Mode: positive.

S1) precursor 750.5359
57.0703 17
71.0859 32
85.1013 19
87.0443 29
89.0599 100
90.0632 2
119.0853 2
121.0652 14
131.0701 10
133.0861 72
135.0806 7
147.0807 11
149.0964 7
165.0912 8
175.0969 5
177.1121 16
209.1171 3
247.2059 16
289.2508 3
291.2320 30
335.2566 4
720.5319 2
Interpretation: Tentative composition C39H76NO12+. Retention 11.3 min.
Candidates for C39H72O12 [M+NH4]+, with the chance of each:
  0.13 CCCCCCCCCc1ccc(OCCOCCOCCOCCOCCOCCOCCOCCOCCOCCOCCOCC)cc1
  0.87 something else

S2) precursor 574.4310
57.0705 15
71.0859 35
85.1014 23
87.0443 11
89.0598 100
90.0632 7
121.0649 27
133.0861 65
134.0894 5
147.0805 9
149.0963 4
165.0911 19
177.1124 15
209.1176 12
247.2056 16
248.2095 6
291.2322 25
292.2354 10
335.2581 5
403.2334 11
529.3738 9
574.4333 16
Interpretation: Tentatively CCCCCCCCCc1ccc(OCCOCCOCCOCCOCCOCCOCCOCC)cc1 or a related isomer (C31H56O8, [M+NH4]+). Retention 11.3 min.

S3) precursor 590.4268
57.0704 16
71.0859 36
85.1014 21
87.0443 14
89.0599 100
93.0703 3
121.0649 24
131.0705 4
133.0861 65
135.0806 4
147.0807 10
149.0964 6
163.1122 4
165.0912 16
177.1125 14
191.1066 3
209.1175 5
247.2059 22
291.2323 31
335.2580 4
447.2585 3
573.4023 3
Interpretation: Tentatively CCCCCCCCCc1ccc(OCCOCCOCCOCCOCCOCCOCCOCCO)cc1 or a related isomer (C31H56O9, [M+NH4]+). Class: Phenol ethers. Retention 11.4 min.
Candidates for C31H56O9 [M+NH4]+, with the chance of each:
  0.30 CCCCCCCCCc1ccc(OCCOCCOCCOCCOCCOCCOCCOCCO)cc1
  0.20 CCCCCCC(C)(C)c1ccc(OCCOCCOCCOCCOCCOCCOCCOCCO)cc1
  0.50 something else

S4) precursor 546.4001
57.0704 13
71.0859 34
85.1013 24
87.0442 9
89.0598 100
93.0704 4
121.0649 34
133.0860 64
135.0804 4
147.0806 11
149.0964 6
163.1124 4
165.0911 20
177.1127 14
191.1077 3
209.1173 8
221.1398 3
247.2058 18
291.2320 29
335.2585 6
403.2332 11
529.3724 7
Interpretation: Tentatively CCCCCCCCCc1ccc(OCCOCCOCCOCCOCCOCCOCCO)cc1 or a related isomer (C29H52O8, [M+NH4]+). Class: Benzene and substituted derivatives. Retention 11.4 min.
Candidates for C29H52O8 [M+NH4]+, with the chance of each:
  0.22 CCCCCCCCCc1ccc(OCCOCCOCCOCCOCCOCCOCCO)cc1
  0.18 CCCCCCC(C)(C)c1ccc(OCCOCCOCCOCCOCCOCCOCCO)cc1
  0.60 something else

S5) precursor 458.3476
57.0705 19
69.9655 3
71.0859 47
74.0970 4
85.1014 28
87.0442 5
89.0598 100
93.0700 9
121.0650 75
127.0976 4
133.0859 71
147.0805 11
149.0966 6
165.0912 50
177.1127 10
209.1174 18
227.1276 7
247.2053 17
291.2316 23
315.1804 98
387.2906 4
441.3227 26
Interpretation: Precursor loses NH3 to 441.3227. Tentatively CCCCCCCCCc1ccc(OCCOCCOCCOCCOCCO)cc1 or a related isomer (C25H44O6, [M+NH4]+). Class: Benzene and substituted derivatives. Retention 11.4 min.
Candidates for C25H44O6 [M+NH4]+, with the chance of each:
  0.28 CCCCCCC(C)(C)c1ccc(OCCOCCOCCOCCOCCO)cc1
  0.14 CCCCCCCCCc1ccc(OCCOCCOCCOCCOCCO)cc1
  0.58 something else

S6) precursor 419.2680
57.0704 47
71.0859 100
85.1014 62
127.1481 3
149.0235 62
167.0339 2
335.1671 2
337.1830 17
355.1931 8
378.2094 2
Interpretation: Low-mass fragments fit 85.1014 C6H13+, 71.0859 C5H11+, 57.0704 C4H9+. Tentative formulas, best first: C19H39N4O4S+ (score 0.18, explains 87%). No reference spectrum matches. Retention 11.4 min.

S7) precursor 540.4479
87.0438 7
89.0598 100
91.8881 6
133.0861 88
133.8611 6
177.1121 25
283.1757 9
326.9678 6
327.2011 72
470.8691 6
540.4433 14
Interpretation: Tentatively CCCCCCCCCCCCCCOCCOCCOCCOCCOCCOCCOCCO or a related isomer (C28H58O8, [M+NH4]+). Class: Organooxygen compounds. Retention 11.4 min.
Candidates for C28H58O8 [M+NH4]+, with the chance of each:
  0.60 CCCCCCCCCCCCCCOCCOCCOCCOCCOCCOCCOCCO
  0.40 something else

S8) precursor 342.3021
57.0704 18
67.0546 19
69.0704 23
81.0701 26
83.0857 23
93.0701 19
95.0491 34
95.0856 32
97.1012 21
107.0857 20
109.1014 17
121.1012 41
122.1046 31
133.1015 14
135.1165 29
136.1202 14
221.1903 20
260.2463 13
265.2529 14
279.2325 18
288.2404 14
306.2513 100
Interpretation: Low-mass fragments fit 135.1165 C10H15+, 121.1012 C9H13+, 97.1012 C7H13+, 95.0856 C7H11+, 95.0491 C6H7O+, 83.0857 C6H11+, 81.0701 C6H9+, 69.0704 C5H9+. Formula: undetermined. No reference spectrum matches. Retention 11.4 min.

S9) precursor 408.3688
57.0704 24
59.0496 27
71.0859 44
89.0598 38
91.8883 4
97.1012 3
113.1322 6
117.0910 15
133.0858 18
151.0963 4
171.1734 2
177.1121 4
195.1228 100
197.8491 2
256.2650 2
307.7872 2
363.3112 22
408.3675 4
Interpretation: Precursor loses C2H7N to 363.3112. Tentatively 2-[2-[2-(2-tetradecoxyethoxy)ethoxy]ethoxy]ethanol, CCCCCCCCCCCCCCOCCOCCOCCOCCO or a related isomer (C22H46O5, [M+NH4]+). Class: Organooxygen compounds. Retention 11.5 min.
Candidates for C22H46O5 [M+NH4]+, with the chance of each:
  0.37 2-[2-[2-(2-tetradecoxyethoxy)ethoxy]ethoxy]ethanol, CCCCCCCCCCCCCCOCCOCCOCCOCCO
  0.63 something else

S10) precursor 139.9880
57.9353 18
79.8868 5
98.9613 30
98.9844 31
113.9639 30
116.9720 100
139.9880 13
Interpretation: Likely inorganic or metal-containing ion. Retention 11.5 min.

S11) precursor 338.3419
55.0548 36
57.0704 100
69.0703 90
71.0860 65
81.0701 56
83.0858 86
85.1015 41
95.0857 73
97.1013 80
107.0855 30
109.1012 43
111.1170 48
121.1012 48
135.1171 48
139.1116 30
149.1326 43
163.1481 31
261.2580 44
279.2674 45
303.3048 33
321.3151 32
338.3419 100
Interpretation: Precursor loses NH3 to 321.3151, H2O + NH3 to 303.3048. Ion C22H44NO+, likely [M+H]+ of C22H43NO; structure open. Class: Fatty Acyls. Retention 11.6 min.

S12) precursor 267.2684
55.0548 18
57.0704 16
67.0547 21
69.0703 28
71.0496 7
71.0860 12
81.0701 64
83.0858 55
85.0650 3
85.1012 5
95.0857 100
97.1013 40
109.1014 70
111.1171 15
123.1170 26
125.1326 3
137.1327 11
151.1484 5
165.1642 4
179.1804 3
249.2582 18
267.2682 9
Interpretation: Precursor loses H2O to 249.2582. A weak lead: FOH 18:2, C18H34O, [M+H]+. Retention 11.6 min.

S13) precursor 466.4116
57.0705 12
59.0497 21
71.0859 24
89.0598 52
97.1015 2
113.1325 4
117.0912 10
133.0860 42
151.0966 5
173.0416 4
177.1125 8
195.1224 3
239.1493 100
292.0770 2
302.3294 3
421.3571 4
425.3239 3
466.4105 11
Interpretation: Ion C25H56NO6+, likely [M+NH4]+ of C25H52O6; structure open. Retention 11.7 min.
Candidates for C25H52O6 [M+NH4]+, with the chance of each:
  0.29 CCCCCCCCCCCCCCCOCCOCCOCCOCCOCCO
  0.06 CCCCCCCCCCCCCC(C)OCCOCCOCCOCCOCCO (in silico)
  0.65 something else

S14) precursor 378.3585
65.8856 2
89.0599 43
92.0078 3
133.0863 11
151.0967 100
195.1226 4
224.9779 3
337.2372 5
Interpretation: Tentative composition C21H48NO4+. Retention 11.7 min.
Candidates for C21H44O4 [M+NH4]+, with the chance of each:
  0.47 2-[2-(2-pentadecoxyethoxy)ethoxy]ethanol, CCCCCCCCCCCCCCCOCCOCCOCCO
  0.53 something else

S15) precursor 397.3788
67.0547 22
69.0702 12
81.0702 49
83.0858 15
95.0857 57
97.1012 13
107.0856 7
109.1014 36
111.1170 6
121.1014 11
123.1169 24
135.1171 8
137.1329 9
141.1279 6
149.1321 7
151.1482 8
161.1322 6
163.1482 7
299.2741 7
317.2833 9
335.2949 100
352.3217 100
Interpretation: Precursor loses C2H7N to 352.3217. Low-mass fragments fit 123.1169 C9H15+, 109.1014 C8H13+, 97.1012 C7H13+, 95.0857 C7H11+, 83.0858 C6H11+, 81.0702 C6H9+, 69.0702 C5H9+, 67.0547 C5H7+. Tentative formulas, best first: C24H49N2O2+ (score 0.44, explains 83%). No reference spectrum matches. Retention 11.7 min.

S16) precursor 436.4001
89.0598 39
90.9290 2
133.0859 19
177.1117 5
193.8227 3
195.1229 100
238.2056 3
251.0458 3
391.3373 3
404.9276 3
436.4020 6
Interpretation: Tentatively 2-[2-[2-(2-hexadecoxyethoxy)ethoxy]ethoxy]ethanol, CCCCCCCCCCCCCCCCOCCOCCOCCOCCO or a related isomer (C24H50O5, [M+NH4]+). Class: Organooxygen compounds. Retention 11.9 min.
Candidates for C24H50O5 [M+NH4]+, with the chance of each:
  0.52 2-[2-[2-(2-hexadecoxyethoxy)ethoxy]ethoxy]ethanol, CCCCCCCCCCCCCCCCOCCOCCOCCOCCO
  0.48 something else

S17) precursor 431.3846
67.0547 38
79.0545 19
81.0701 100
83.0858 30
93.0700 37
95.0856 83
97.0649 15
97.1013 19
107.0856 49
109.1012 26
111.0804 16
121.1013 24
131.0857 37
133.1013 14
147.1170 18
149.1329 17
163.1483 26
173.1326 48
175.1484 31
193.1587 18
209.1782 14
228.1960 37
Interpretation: Low-mass fragments fit 173.1326 C13H17+, 131.0857 C10H11+, 107.0856 C8H11+, 95.0856 C7H11+, 93.0700 C7H9+, 83.0858 C6H11+, 81.0701 C6H9+, 67.0547 C5H7+. Tentative formulas, best first: C24H51N2O4+ (score 0.73, explains 100%). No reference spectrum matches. Retention 12.0 min.

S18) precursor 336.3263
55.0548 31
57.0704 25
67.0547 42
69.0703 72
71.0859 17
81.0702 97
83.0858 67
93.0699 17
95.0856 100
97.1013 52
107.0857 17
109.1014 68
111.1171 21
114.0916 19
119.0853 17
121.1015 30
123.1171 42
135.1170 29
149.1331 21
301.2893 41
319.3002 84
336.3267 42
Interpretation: Precursor loses NH3 to 319.3002, H2O + NH3 to 301.2893. A weak lead: FA 22:2 amide, C22H41NO, [M+H]+. Retention 12.3 min.

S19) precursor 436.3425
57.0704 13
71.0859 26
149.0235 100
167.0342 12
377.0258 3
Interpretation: Ion C26H46NO4+, likely [M+NH4]+ of C26H42O4; structure open. Class: Benzene and substituted derivatives. Retention 12.5 min.
Candidates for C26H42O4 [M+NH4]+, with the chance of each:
  0.11 Dinonyl phthalate, CCCCCCCCCOC(=O)c1ccccc1C(=O)OCCCCCCCCC
  0.05 Octyl decyl phthalate, CCCCCCCCCCOC(=O)c1ccccc1C(=O)OCCCCCCCC
  0.04 1-O-heptyl 2-O-undecyl benzene-1,2-dicarboxylate, CCCCCCCCCCCOC(=O)c1ccccc1C(=O)OCCCCCCC
  0.03 bis(2-ethylheptyl) benzene-1,2-dicarboxylate, CCCCCC(CC)COC(=O)c1ccccc1C(=O)OCC(CC)CCCCC
  0.77 something else

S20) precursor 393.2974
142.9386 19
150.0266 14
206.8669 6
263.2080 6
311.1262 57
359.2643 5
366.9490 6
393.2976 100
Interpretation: Ion formula C22H42NaO4+; adduct and structure open. Another ion of the same compound would help confirm this. Retention 12.5 min.

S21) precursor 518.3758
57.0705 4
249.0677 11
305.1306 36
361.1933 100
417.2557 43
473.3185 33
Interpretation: Precursor loses C2H7N to 473.3185. Tentative formulas, best first: C31H53NO3P+ (score 0.33, explains 100%). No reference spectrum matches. Retention 12.5 min.

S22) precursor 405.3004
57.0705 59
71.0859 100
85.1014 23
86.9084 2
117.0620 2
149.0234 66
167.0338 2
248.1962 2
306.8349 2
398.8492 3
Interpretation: Ion C25H41O4+, likely [M+H]+ of C25H40O4; structure open. Class: Benzene and substituted derivatives. Retention 12.5 min.
Candidates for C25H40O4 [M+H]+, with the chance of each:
  0.20 1-O-heptyl 2-O-(8-methylnonyl) benzene-1,2-dicarboxylate, CCCCCCCOC(=O)c1ccccc1C(=O)OCCCCCCCC(C)C
  0.10 CC(C)CCCCCCCOC(=O)c1ccccc1C(=O)OCCCCC(C)C (in silico)
  0.05 CC(C)CCCCCCOC(=O)c1ccccc1C(=O)OCCCCCC(C)C
  0.04 CCCCCCCCCCOC(=O)c1ccccc1C(=O)OC(C(C)C)C(C)C
  0.61 something else

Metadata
Mass spectrometer: Q Exactive
Material: Cheese
Extract: methanol-water 1:1
Method: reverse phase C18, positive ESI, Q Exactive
Dataset: Burger ingredients common human diet
Keywords: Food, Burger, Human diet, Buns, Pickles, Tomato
